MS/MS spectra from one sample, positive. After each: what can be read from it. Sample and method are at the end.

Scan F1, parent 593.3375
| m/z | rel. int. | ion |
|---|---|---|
| 593.3328 | 257 | precursor |
| 470.2598 | 51 |  |
| 469.2564 | 155 | C28H37O6+ |
| 468.2486 | 206 |  |
| 346.1799 | 29 |  |
| 345.1756 | 209 |  |
| 344.1719 | 999 | C22H22N3O+ |
| 343.1652 | 575 |  |
Call: Likely formula C33H44N4O6 ([M+H]+, ion C33H45N4O6+). Likely class: Tetrapyrroles and derivatives. (p = 0.73). Observed at 247 s.
Candidates for C33H44N4O6 [M+H]+, with the chance of each: CCC1=C(C)C(Cc2[nH]c(C=C3N=C(CC4NC(=O)C(C)C4CC)C(C)=C3CCC(=O)O)c(CCC(=O)O)c2C)NC1=O (in silico): 0.16 | none of these: 0.84

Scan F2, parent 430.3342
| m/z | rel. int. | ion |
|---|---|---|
| 430.3309 | 999 | precursor |
| 428.3143 | 89 |  |
| 255.2072 | 52 | C19H27+ |
| 217.0329 | 67 |  |
| 180.1014 | 57 | C10H14NO2+ |
| 161.1312 | 48 | C12H17+ |
| 129.0740 | 52 |  |
| 128.0701 | 296 | C6H10NO2+ |
| 116.0707 | 50 | C5H10NO2+ |
| 83.0900 | 48 |  |
Call: Best ion formula, uncertain: C27H44NO3+. (p = 0.82). Observed at 252 s.

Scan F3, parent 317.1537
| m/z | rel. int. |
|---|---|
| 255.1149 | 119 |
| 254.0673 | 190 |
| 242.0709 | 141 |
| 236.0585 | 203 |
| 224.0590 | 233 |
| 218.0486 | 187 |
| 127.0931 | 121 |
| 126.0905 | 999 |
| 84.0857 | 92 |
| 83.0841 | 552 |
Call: By mass alone: 83.0841 C6H11+. Formula: undetermined. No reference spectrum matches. Observed at 249 s.

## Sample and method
Organism or sample type: Homo sapiens
Instrument: maXis
Preparation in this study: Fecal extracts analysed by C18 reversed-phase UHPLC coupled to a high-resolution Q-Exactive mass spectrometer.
Material: feces
Clinical group: ulcerative colitis
Project: IBD Severity Part 2 Human Samples
